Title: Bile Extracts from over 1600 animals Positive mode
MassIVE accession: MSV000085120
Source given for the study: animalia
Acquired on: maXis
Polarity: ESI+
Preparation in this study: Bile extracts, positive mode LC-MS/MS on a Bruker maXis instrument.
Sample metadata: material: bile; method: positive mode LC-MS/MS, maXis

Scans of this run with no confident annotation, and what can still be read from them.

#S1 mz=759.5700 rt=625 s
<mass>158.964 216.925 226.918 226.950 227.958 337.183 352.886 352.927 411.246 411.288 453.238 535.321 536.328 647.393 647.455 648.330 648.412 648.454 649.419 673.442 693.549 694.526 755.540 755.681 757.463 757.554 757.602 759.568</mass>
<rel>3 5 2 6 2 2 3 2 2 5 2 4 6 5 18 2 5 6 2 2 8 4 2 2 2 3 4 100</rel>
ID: Tentative composition C42H81NO8P+. What was isolated is the M+1 isotope of that ion.

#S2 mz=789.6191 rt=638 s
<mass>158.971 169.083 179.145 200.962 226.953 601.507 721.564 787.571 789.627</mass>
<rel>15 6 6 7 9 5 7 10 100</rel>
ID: Tentative composition C44H87NO8P+. What was isolated is the M+1 isotope of that ion.

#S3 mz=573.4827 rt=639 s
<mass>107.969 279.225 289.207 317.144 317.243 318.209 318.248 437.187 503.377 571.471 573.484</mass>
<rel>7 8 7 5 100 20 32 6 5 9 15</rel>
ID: Formula candidates: C32H65N2O6+ (63% of fragment height). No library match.
